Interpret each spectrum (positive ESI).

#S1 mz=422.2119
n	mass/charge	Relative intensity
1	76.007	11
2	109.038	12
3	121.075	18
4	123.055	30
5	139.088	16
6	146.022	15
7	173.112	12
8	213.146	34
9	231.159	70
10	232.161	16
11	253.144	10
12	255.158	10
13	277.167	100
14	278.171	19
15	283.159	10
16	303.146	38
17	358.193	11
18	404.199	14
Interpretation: Precursor loses H2O to 404.199. Observed at 3.4 min.

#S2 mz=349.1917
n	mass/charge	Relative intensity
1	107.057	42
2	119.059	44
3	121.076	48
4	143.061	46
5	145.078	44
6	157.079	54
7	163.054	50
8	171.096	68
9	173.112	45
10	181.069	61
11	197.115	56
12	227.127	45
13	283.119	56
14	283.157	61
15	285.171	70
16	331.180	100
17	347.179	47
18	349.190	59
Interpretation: Ion formula probably C22H25N2O2+. Another ion of the same compound would help confirm this. Much of the strong signal is not assigned to this ion. Observed at 3.4 min.

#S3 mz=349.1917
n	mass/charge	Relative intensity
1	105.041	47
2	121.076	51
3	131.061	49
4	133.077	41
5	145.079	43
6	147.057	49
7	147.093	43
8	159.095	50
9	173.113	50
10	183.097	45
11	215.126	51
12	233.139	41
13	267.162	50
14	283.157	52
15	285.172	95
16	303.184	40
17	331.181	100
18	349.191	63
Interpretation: Ion formula probably C22H25N2O2+. Another ion of the same compound would help confirm this. Much of the strong signal is not assigned to this ion. Observed at 3.4 min.

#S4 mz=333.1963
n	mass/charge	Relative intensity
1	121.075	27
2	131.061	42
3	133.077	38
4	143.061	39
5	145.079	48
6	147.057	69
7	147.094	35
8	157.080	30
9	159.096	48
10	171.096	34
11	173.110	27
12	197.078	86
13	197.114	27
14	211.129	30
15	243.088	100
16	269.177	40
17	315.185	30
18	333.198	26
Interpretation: Precursor loses H2O to 315.185. Low-mass fragments fit 131.061 C8H7N2+. Observed at 3.5 min.

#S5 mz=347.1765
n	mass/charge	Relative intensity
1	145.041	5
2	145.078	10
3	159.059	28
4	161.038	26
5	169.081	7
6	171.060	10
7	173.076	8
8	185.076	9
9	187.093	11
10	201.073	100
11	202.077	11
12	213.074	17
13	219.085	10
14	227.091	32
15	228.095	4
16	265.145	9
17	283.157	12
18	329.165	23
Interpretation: Ion formula probably C22H23N2O2+. Another ion of the same compound would help confirm this. Much of the strong signal is not assigned to this ion. Observed at 3.6 min.

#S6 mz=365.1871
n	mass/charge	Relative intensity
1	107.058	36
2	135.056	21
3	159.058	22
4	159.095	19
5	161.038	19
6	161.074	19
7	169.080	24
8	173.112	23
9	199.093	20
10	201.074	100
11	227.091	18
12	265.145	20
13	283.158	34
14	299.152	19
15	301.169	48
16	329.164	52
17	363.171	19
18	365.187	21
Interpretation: Ion formula probably C22H25N2O3+. This scan alone may not settle the call. Observed at 3.6 min.

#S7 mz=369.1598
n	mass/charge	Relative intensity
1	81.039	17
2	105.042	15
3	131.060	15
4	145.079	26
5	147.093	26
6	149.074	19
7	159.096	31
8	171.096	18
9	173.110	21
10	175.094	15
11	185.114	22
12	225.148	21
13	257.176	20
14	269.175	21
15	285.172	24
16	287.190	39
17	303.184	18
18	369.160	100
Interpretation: Low-mass fragments fit 131.060 C8H7N2+. Observed at 3.6 min.

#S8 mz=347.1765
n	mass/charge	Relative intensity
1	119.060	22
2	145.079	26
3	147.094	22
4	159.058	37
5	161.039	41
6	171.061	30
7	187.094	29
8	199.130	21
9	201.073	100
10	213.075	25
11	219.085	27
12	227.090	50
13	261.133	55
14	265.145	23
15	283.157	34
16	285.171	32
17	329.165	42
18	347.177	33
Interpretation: Ion formula probably C22H23N2O2+. Another ion of the same compound would help confirm this. Much of the strong signal is not assigned to this ion. Observed at 3.6 min.

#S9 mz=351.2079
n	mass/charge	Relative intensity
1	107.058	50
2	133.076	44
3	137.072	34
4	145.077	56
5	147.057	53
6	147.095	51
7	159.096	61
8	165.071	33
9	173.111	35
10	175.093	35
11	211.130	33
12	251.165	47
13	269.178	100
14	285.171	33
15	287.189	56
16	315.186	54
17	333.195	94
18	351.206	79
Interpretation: Precursor loses 2 H2O to 315.186. Low-mass fragments fit 133.076 C8H9N2+. Observed at 3.7 min.

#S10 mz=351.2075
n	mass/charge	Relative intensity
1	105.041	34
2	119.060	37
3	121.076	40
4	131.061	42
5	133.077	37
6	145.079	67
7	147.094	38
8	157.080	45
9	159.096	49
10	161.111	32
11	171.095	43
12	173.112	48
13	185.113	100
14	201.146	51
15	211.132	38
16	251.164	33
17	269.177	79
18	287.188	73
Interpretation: Low-mass fragments fit 121.076 C7H9N2+. Observed at 3.7 min.

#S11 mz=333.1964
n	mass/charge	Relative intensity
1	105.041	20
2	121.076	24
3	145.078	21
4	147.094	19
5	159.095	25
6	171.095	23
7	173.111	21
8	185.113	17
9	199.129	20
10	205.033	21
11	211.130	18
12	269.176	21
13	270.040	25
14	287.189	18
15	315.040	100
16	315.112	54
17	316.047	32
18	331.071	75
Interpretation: Precursor loses CH2O2 to 287.189. Low-mass fragments fit 121.076 C7H9N2+. Observed at 3.8 min.

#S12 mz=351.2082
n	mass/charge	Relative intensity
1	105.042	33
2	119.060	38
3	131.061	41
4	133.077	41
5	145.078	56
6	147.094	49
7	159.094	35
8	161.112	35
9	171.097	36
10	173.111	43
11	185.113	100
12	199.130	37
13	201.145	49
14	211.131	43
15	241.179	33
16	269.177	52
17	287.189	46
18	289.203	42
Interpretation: Low-mass fragments fit 131.061 C8H7N2+, 119.060 C7H7N2+. Observed at 3.8 min.

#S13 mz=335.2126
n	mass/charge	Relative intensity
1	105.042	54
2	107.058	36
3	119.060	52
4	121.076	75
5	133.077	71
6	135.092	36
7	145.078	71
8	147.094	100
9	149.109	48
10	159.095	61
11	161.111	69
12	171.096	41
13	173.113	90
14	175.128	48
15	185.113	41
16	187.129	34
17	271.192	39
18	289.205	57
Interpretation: Low-mass fragments fit 135.092 C8H11N2+, 121.076 C7H9N2+, 119.060 C7H7N2+. Observed at 3.8 min.

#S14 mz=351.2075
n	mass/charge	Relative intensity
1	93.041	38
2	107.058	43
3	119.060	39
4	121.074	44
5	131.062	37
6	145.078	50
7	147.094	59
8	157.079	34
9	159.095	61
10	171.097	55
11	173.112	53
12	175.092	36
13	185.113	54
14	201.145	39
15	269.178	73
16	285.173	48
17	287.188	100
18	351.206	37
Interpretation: Ion formula probably C22H27N2O2+. This scan alone may not settle the call. Much of the strong signal is not assigned to this ion. Observed at 3.9 min.

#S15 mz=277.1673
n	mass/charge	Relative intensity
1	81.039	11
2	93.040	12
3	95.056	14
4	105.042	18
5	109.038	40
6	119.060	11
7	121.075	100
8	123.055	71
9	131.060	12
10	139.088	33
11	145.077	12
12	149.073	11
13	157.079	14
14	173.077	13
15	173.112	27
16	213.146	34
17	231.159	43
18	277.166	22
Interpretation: Low-mass fragments fit 131.060 C8H7N2+, 123.055 C6H7N2O+, 119.060 C7H7N2+. Observed at 4.0 min.

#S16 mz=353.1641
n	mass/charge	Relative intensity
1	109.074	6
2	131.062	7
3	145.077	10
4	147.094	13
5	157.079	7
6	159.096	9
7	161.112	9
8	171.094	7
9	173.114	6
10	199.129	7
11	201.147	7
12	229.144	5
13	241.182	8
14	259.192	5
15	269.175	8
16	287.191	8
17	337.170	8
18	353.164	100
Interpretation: No annotation. Observed at 4.0 min.

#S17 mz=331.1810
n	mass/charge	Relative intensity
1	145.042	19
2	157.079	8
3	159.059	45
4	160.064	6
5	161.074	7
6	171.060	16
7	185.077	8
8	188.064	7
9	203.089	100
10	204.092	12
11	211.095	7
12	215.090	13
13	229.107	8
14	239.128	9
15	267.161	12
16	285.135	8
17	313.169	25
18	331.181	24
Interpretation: Formula candidates: C14H27N4O3S+ (score 0.39, explains 54%). Precursor loses H2O to 313.169. Observed at 4.0 min.

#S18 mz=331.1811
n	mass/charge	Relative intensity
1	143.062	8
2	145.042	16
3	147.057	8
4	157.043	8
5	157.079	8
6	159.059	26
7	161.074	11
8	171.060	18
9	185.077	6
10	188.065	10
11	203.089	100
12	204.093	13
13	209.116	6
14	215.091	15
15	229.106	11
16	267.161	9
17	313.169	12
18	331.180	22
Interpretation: Formula candidates: C14H27N4O3S+ (score 0.36, explains 55%). Observed at 4.0 min.

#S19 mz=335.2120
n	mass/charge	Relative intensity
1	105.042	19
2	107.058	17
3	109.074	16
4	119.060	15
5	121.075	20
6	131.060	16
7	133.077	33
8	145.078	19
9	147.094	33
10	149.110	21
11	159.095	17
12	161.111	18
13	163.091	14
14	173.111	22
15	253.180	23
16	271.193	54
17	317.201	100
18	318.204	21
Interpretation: Precursor loses H2O to 317.201. Low-mass fragments fit 131.060 C8H7N2+, 119.060 C7H7N2+. Observed at 4.1 min.

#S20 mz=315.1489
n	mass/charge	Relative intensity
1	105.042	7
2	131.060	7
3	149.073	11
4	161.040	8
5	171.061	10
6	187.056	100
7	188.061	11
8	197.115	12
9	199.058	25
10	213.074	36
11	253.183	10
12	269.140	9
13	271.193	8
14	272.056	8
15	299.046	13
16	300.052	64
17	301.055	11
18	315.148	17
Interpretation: Low-mass fragments fit 131.060 C8H7N2+. Observed at 4.1 min.

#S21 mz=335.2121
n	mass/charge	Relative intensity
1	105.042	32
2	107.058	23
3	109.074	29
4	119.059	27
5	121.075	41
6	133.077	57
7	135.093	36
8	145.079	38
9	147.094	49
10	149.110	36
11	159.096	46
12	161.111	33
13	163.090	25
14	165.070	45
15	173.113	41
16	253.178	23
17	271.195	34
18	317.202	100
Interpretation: Precursor loses H2O to 317.202, CH2O2 + H2O to 271.195. Observed at 4.1 min.

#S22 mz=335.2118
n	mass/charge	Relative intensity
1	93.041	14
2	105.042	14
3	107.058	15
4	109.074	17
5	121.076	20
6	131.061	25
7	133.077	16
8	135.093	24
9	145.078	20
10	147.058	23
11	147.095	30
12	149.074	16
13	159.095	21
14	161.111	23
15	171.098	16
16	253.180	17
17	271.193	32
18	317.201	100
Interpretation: Formula candidates: C22H27N2O+ (score 0.75, explains 27%). Top candidate: [M+H]+ of C22H26N2O. If C22H27N2O+: assigned ions: 317.201 C22H25N2+, 131.061 C8H7N2+, 121.076 C7H9N2+. Precursor loses H2O to 317.201. Observed at 4.2 min.

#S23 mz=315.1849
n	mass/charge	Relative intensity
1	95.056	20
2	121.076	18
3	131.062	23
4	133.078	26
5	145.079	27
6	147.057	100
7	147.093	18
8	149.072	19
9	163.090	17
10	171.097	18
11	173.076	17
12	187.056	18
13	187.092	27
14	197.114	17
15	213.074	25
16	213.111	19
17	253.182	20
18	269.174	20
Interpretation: Low-mass fragments fit 121.076 C7H9N2+. Observed at 4.2 min.

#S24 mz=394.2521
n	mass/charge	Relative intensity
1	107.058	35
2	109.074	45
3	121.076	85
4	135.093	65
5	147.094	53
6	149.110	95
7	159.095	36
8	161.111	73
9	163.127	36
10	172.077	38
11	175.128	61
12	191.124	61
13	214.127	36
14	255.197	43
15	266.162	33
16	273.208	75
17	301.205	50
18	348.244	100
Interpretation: Low-mass fragments fit 121.076 C7H9N2+. Observed at 4.2 min.

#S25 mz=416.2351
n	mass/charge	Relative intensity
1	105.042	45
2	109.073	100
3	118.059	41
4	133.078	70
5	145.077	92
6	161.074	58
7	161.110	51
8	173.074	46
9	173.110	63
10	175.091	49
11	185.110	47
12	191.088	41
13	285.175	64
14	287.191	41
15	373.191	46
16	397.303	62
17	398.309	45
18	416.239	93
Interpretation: Precursor loses C5H7NO3 to 287.191. Observed at 4.2 min.

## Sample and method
Sample origin: Trachymyrmex septentrionalis and its fungal garden
MS platform: impact HD
Material: fungus garden
Chamber: bottom
Latitude and longitude as deposited: 39.71 N, 74.66 W
Extract: dichloromethane:methanol 2:1
Title: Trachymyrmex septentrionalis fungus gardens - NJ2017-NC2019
